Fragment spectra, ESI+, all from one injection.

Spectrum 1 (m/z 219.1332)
82.0661 5
84.0824 11
86.0965 82 C5H12N+
107.0495 15 C7H7O+
110.0696 68
112.0869 7
116.0696 26 C5H10NO2+
130.0661 16
132.0455 10
132.1015 100 C6H14NO2+ (loss of C3H5NO2)
136.0764 18 C8H10NO+ (loss of CH9NO3)
148.0792 6
156.0758 16
157.0742 11
157.1106 8
157.1367 6
158.0590 11
159.0880 9
166.0614 17
170.0563 6
171.0747 13
172.0963 5 C8H14NO3+ (loss of CH5NO)
173.1280 62 C8H17N2O2+ (loss of CH2O2)
175.0881 28
185.1019 5
186.0589 5
201.1206 16
219.1348 84 C9H19N2O4+ precursor
-> Composition C9H19N2O4+; not identified further. This scan alone may not settle the call. RT 0.5 min.

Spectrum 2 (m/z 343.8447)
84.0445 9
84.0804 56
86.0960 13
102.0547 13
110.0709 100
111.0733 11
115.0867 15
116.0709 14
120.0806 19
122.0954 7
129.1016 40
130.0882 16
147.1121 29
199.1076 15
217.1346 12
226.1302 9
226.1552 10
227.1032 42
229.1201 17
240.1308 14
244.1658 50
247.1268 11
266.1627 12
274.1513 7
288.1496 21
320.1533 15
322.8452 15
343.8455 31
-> Low-mass fragments fit 122.0954 C8H12N+, 116.0709 C5H10NO2+, 115.0867 C5H11N2O+, 110.0709 C5H8N3+, 102.0547 C4H8NO2+, 86.0960 C5H12N+, 84.0804 C5H10N+, 84.0445 C4H6NO+. Often a marker: 110.0709 (histidine immonium), 84.0804 (lysine or pipecolate immonium); isomers are possible. RT 0.7 min.

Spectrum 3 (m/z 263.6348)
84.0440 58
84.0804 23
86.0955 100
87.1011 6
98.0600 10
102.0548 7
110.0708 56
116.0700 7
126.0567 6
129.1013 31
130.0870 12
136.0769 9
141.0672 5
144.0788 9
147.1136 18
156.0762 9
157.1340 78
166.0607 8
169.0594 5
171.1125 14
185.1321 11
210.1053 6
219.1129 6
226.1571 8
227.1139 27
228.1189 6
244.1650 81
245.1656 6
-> No annotation. RT 0.7 min.

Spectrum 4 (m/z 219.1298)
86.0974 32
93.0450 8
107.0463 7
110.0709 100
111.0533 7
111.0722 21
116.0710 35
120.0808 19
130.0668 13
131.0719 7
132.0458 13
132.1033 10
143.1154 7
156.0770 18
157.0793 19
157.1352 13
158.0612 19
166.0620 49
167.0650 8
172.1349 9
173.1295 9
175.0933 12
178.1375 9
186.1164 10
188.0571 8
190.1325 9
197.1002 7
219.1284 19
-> The ion at 110.0709 would be the monomer if this is a proton-bound dimer. RT 0.6 min.

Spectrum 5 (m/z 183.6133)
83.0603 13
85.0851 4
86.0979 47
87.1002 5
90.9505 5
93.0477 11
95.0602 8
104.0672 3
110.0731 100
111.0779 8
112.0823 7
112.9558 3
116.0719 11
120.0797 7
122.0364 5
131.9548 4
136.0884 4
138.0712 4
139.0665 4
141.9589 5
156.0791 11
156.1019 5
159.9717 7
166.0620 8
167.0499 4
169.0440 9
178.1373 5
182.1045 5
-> Unknown. RT 0.5 min.

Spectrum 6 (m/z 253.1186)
84.0808 15 C5H10N+
85.0822 6
86.0958 16 C5H12N+
100.0742 4
107.0488 4
110.0714 22
116.0709 6 C5H10NO2+
120.0796 99
121.0859 8
125.0748 5
129.1020 12 C6H13N2O+
130.0540 6
131.0478 6
136.0722 8
143.1198 4
166.0861 100 C9H12NO2+ (loss of C3H5NO2)
167.0897 13
167.1193 9
170.0696 5
173.1132 4
177.1008 4
195.0850 4
195.1132 17 C10H15N2O2+ (loss of C2H2O2)
207.1119 21 C11H15N2O2+ (loss of CH2O2)
231.1315 4
235.1095 16
236.1192 6
253.1199 25 C12H17N2O4+ precursor
-> Tentatively Ser-phe, NC(CO)C(=O)NC(Cc1ccccc1)C(=O)O or a related isomer (C12H16N2O4, [M+H]+). RT 0.7 min.
Candidates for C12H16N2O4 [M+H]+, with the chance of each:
Ser-phe, NC(CO)C(=O)NC(Cc1ccccc1)C(=O)O, p=0.61
other, p=0.39

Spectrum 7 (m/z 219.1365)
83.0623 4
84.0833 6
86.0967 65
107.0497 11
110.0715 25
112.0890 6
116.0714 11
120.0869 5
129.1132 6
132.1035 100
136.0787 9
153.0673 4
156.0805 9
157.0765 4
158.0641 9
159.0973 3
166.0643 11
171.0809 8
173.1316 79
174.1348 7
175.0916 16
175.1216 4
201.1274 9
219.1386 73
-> Precursor loses CH2O2 to 173.1316. Low-mass fragments fit 173.1316 C13H17+, 129.1132 C5H13N4+, 86.0967 C5H12N+. Often a marker: 86.0967 (leucine or isoleucine immonium); isomers are possible. RT 0.5 min.

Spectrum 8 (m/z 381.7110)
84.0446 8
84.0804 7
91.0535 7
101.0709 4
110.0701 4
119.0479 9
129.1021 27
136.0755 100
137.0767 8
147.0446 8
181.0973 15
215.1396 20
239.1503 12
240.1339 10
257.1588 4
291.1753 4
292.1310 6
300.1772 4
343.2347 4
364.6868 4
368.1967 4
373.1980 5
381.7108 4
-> Low-mass fragments fit 129.1021 C6H13N2O+, 91.0535 C7H7+, 84.0804 C5H10N+, 84.0446 C4H6NO+. RT 0.7 min.

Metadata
Source given for the study: Homo sapiens
MS platform: maXis
Sample metadata: material: culture supernatant; strain: Bacteroides finegoldii CL09T03C10; medium: tryptic soy broth; setting: anaerobic; method: C18 reverse phase, positive ESI, maXis Impact HD; extract: SPE, 100% methanol elution
Dataset: HMP cultures full set
